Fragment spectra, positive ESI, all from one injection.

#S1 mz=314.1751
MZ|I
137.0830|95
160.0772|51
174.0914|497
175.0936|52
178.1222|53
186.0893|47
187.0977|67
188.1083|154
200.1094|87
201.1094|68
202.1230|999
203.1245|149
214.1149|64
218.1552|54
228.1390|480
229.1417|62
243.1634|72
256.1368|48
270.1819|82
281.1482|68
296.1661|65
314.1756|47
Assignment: Composition C19H24NO3+; not identified further. This scan alone may not settle the call. RT 399 s.
Peaks: 174.0914: C11H12NO+ loss of C8H12O2 | 178.1222: C11H16NO+ loss of C8H8O2 | 186.0893: C12H12NO+ loss of C7H12O2 | 228.1390: C15H18NO+ loss of C4H6O2 | 270.1819: C18H24NO+ loss of CO2 | 314.1756: precursor

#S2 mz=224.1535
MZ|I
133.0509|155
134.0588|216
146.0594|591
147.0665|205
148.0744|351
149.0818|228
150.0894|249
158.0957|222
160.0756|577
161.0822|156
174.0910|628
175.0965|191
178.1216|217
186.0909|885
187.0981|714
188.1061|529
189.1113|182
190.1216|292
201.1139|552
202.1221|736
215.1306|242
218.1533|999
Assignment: Formula: undetermined. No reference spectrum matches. RT 416 s.

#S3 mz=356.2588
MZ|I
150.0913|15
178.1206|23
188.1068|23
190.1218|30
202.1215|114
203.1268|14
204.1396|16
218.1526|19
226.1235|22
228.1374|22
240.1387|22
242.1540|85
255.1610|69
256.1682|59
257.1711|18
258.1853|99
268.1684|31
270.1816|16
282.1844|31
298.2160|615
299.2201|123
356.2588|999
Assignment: Likely formula C23H33NO2 ([M+H]+, ion C23H34NO2+). RT 399 s.
Peaks: 190.1218: C12H16NO+ loss of C11H18O | 242.1540: C16H20NO+ loss of C7H14O | 256.1682: C17H22NO+ loss of C6H12O | 258.1853: C17H24NO+ loss of C6H10O | 268.1684: C18H22NO+ loss of C5H12O | 282.1844: C19H24NO+ loss of C4H10O | 298.2160: C20H28NO+ loss of C3H6O | 356.2588: precursor

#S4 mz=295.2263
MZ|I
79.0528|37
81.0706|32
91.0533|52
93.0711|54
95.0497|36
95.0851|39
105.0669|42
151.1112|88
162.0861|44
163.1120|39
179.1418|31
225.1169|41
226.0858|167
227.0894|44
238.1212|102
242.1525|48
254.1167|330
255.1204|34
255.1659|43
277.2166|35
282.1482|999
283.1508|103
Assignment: Composition C18H31O3+; not identified further. This scan alone may not settle the call. Some main peaks are unassigned, so the spectrum may be mixed. RT 435 s.

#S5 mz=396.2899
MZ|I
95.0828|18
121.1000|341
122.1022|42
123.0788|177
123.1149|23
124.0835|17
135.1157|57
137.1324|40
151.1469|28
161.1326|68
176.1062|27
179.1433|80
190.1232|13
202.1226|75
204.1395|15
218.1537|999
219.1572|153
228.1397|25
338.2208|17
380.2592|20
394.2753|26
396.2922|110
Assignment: Likely formula C26H37NO2 ([M+H]+, ion C26H38NO2+). RT 418 s.
Peaks: 121.1000: C9H13+ | 123.0788: C8H11O+ | 135.1157: C10H15+ | 161.1326: C12H17+ | 179.1433: C12H19O+ | 218.1537: C14H20NO+ loss of C12H18O | 396.2922: precursor

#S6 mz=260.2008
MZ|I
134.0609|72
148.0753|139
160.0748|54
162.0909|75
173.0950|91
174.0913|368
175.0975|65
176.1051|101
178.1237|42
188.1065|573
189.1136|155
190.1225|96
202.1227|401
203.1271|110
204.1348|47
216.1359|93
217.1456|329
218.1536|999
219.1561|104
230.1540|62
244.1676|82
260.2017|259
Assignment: Likely formula C17H25NO ([M+H]+, ion C17H26NO+). RT 437 s.
Peaks: 134.0609: C8H8NO+ loss of C9H18 | 148.0753: C9H10NO+ loss of C8H16 | 160.0748: C10H10NO+ loss of C7H16 | 162.0909: C10H12NO+ loss of C7H14 | 173.0950: C12H13O+ loss of C5H13N | 174.0913: C11H12NO+ loss of C6H14 | 176.1051: C11H14NO+ loss of C6H12 | 188.1065: C12H14NO+ loss of C5H12 | 190.1225: C12H16NO+ loss of C5H10 | 216.1359: C14H18NO+ loss of C3H8 | 218.1536: C14H20NO+ loss of C3H6 | 230.1540: C15H20NO+ loss of C2H6 | 244.1676: C16H22NO+ loss of CH4 | 260.2017: precursor

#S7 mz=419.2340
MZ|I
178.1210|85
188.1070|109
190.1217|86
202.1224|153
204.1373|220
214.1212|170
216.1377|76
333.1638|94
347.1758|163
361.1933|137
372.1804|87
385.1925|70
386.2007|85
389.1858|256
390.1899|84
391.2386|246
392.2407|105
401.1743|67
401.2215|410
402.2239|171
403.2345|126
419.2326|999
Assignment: Precursor loses H2O to 401.2215, CO to 391.2386. Candidate ion formulas, none certain: C26H31N2O3+ 0.41. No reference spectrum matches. RT 410 s.

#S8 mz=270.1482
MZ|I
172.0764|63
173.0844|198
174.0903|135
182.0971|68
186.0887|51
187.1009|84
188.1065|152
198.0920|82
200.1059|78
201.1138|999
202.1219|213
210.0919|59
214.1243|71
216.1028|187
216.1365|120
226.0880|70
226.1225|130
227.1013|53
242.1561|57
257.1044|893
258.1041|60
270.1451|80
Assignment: Likely formula C17H19NO2 ([M+H]+, ion C17H20NO2+). RT 393 s.
Peaks: 172.0764: C11H10NO+ loss of C6H10O | 174.0903: C11H12NO+ loss of C6H8O | 182.0971: C13H12N+ loss of C4H8O2 | 188.1065: C12H14NO+ loss of C5H6O | 198.0920: C13H12NO+ loss of C4H8O | 200.1059: C13H14NO+ loss of C4H6O | 210.0919: C14H12NO+ loss of C3H8O | 216.1028: C13H14NO2+ loss of C4H6 | 216.1365: C14H18NO+ loss of C3H2O | 226.1225: C15H16NO+ loss of C2H4O | 270.1451: precursor
Possible structures for C17H20NO2 [M]+ (probability): OCC#CC[N+]1(CC#Cc2ccccc2)CCOCC1 (15%) | none of these (85%)

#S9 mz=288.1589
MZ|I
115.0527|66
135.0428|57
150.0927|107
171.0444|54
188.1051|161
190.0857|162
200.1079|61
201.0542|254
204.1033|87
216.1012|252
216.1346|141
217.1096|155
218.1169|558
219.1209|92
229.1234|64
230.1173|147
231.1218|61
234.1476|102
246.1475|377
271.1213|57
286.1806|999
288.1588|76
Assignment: Likely formula C17H21NO3 ([M+H]+, ion C17H22NO3+). RT 422 s.
Peaks: 115.0527: C9H7+ loss of C8H15NO3 | 135.0428: C8H7O2+ loss of C9H15NO | 171.0444: C11H7O2+ loss of C6H15NO | 188.1051: C12H14NO+ loss of C5H8O2 | 190.0857: C11H12NO2+ loss of C6H10O | 201.0542: C12H9O3+ loss of C5H13N | 216.1012: C13H14NO2+ loss of C4H8O | 218.1169: C13H16NO2+ loss of C4H6O | 230.1173: C14H16NO2+ loss of C3H6O | 234.1476: C14H20NO2+ loss of C3H2O | 246.1475: C15H20NO2+ loss of C2H2O | 288.1588: precursor

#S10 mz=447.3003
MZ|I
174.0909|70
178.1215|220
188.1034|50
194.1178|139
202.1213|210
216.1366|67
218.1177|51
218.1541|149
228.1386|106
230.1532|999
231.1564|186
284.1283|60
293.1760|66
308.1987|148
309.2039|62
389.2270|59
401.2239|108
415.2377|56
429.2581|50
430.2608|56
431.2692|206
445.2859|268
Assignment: Likely formula C29H38N2O2 ([M+H]+, ion C29H39N2O2+). RT 418 s.
Peaks: 174.0909: C11H12NO+ | 178.1215: C11H16NO+ | 194.1178: C11H16NO2+ | 216.1366: C14H18NO+ | 218.1177: C13H16NO2+ | 218.1541: C14H20NO+ | 228.1386: C15H18NO+ | 230.1532: C15H20NO+ | 308.1987: C21H26NO+ loss of C8H13NO | 431.2692: C28H35N2O2+ loss of CH4

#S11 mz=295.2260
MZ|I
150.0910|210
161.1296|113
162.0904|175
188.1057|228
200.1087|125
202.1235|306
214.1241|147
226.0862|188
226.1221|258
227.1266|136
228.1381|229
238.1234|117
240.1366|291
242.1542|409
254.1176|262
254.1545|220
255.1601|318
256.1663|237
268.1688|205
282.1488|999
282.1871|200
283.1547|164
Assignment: Composition C18H31O3+; not identified further. This scan alone may not settle the call. Some main peaks are unassigned, so the spectrum may be mixed. RT 438 s.

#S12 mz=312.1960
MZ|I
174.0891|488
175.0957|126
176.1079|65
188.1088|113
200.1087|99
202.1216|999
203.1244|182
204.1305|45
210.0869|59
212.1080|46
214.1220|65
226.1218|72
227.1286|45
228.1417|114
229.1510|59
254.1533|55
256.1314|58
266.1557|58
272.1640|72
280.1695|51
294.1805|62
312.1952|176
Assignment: Ion formula probably C20H26NO2+. RT 434 s.
Peaks: 174.0891: C11H12NO+ loss of C9H14O | 214.1220: C14H16NO+ loss of C6H10O | 226.1218: C15H16NO+ loss of C5H10O | 254.1533: C17H20NO+ loss of C3H6O | 256.1314: C16H18NO2+ loss of C4H8 | 272.1640: C17H22NO2+ loss of C3H4 | 280.1695: C19H22NO+ loss of CH4O | 312.1952: precursor

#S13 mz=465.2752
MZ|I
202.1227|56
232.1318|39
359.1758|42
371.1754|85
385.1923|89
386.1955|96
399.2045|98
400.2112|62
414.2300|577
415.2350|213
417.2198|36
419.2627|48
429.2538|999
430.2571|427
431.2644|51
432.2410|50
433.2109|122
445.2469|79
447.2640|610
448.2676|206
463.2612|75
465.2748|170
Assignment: Likely formula C28H36N2O4 ([M+H]+, ion C28H37N2O4+). RT 435 s.
Peaks: 385.1923: C25H25N2O2+ loss of C3H12O2 | 399.2045: C26H27N2O2+ loss of C2H10O2 | 429.2538: C28H33N2O2+ loss of 2 H2O | 447.2640: C28H35N2O3+ loss of H2O | 465.2748: precursor

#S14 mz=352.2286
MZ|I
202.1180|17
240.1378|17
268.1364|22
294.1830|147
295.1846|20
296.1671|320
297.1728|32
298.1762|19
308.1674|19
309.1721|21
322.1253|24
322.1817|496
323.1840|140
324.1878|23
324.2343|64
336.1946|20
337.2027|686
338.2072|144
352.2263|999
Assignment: Likely formula C23H29NO2 ([M+H]+, ion C23H30NO2+). RT 393 s.

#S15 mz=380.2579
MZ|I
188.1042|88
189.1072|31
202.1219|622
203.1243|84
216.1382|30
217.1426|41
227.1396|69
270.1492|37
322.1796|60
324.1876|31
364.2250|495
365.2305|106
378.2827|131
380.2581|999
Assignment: Ion formula probably C25H34NO2+. RT 432 s.
Peaks: 216.1382: C14H18NO+ loss of C11H16O | 270.1492: C17H20NO2+ loss of C8H14 | 322.1796: C21H24NO2+ loss of C4H10 | 364.2250: C24H30NO2+ loss of CH4 | 380.2581: precursor

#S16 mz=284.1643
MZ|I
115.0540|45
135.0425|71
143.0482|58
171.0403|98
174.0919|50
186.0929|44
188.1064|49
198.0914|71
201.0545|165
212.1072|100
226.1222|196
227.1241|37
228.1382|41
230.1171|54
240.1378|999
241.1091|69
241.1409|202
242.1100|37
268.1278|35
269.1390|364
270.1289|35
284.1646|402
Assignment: Ion formula probably C18H22NO2+. RT 390 s.
Peaks: 115.0540: C9H7+ loss of C9H15NO2 | 135.0425: C8H7O2+ loss of C10H15N | 143.0482: C10H7O+ loss of C8H15NO | 174.0919: C11H12NO+ loss of C7H10O | 188.1064: C12H14NO+ loss of C6H8O | 198.0914: C13H12NO+ loss of C5H10O | 212.1072: C14H14NO+ loss of C4H8O | 226.1222: C15H16NO+ loss of C3H6O | 228.1382: C15H18NO+ loss of C3H4O | 230.1171: C14H16NO2+ loss of C4H6 | 240.1378: C16H18NO+ loss of C2H4O | 284.1646: precursor

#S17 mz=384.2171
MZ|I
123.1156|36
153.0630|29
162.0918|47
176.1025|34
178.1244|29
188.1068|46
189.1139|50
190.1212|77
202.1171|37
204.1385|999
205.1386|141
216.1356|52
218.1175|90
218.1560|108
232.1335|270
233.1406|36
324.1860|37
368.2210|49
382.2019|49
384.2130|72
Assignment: Ion formula probably C23H30NO4+. RT 400 s.
Peaks: 162.0918: C10H12NO+ | 188.1068: C12H14NO+ loss of C11H16O3 | 190.1212: C12H16NO+ loss of C11H14O3 | 204.1385: C13H18NO+ loss of C10H12O3 | 216.1356: C14H18NO+ loss of C9H12O3 | 218.1175: C13H16NO2+ loss of C10H14O2 | 232.1335: C14H18NO2+ loss of C9H12O2 | 384.2130: precursor

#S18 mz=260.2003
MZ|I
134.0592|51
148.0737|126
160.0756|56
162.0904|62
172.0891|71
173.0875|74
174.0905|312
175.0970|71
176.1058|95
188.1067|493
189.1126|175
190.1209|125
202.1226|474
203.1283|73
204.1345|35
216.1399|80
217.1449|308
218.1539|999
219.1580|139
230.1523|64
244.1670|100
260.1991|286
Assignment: Likely formula C17H25NO ([M+H]+, ion C17H26NO+). RT 434 s.
Peaks: 134.0592: C8H8NO+ loss of C9H18 | 148.0737: C9H10NO+ loss of C8H16 | 160.0756: C10H10NO+ loss of C7H16 | 162.0904: C10H12NO+ loss of C7H14 | 174.0905: C11H12NO+ loss of C6H14 | 176.1058: C11H14NO+ loss of C6H12 | 188.1067: C12H14NO+ loss of C5H12 | 190.1209: C12H16NO+ loss of C5H10 | 218.1539: C14H20NO+ loss of C3H6 | 230.1523: C15H20NO+ loss of C2H6 | 244.1670: C16H22NO+ loss of CH4 | 260.1991: precursor

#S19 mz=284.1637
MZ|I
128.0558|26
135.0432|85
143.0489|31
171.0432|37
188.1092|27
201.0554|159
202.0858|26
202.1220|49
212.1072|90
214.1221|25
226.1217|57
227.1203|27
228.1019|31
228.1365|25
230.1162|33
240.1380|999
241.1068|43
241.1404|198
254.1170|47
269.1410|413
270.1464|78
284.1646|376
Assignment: Ion formula probably C18H22NO2+. RT 388 s.
Peaks: 135.0432: C8H7O2+ loss of C10H15N | 212.1072: C14H14NO+ loss of C4H8O | 226.1217: C15H16NO+ loss of C3H6O | 240.1380: C16H18NO+ loss of C2H4O | 254.1170: C16H16NO2+ loss of C2H6 | 284.1646: precursor

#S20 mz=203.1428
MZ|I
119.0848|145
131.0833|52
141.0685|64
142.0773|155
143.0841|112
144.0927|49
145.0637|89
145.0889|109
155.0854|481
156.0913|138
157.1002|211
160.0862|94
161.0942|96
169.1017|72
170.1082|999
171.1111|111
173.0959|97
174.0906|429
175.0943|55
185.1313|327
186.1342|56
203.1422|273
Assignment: Likely formula C14H18O ([M+H]+, ion C14H19O+). RT 421 s.
Peaks: 119.0848: C9H11+ loss of C5H8O | 141.0685: C11H9+ loss of C3H10O | 143.0841: C11H11+ loss of C3H8O | 145.0637: C10H9O+ loss of C4H10 | 155.0854: C12H11+ loss of C2H8O | 157.1002: C12H13+ loss of C2H6O | 161.0942: C11H13O+ loss of C3H6 | 169.1017: C13H13+ loss of CH6O | 173.0959: C12H13O+ loss of C2H6 | 185.1313: C14H17+ loss of H2O | 203.1422: precursor

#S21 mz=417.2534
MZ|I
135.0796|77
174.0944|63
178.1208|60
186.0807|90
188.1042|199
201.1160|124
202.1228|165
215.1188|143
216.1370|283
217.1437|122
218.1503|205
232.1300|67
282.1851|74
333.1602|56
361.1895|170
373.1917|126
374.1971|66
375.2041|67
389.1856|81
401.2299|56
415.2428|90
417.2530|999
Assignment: Ion formula probably C27H33N2O2+. RT 385 s.
Peaks: 135.0796: C9H11O+ | 178.1208: C11H16NO+ | 215.1188: C13H15N2O+ | 216.1370: C14H18NO+ | 232.1300: C14H18NO2+ loss of C13H15N | 282.1851: C19H24NO+ loss of C8H9NO | 333.1602: C21H21N2O2+ loss of C6H12 | 361.1895: C23H25N2O2+ loss of C4H8 | 373.1917: C24H25N2O2+ loss of C3H8 | 375.2041: C24H27N2O2+ loss of C3H6 | 417.2530: precursor

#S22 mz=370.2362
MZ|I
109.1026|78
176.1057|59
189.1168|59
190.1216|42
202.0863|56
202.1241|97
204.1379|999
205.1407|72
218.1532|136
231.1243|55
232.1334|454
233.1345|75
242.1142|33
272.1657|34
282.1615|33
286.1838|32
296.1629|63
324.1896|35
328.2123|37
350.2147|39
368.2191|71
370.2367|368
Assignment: Ion formula probably C23H32NO3+. RT 408 s.
Peaks: 176.1057: C11H14NO+ loss of C12H18O2 | 190.1216: C12H16NO+ loss of C11H16O2 | 202.0863: C12H12NO2+ loss of C11H20O | 204.1379: C13H18NO+ loss of C10H14O2 | 218.1532: C14H20NO+ loss of C9H12O2 | 232.1334: C14H18NO2+ loss of C9H14O | 296.1629: C19H22NO2+ loss of C4H10O | 370.2367: precursor

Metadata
Source given for the study: food metagenome
Instrument: maXis
Method: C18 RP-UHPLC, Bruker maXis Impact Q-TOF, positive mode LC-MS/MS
Material: food and beverage
Extract: ethanol
Project: Global Foodomics dataset 3500
Keywords: food
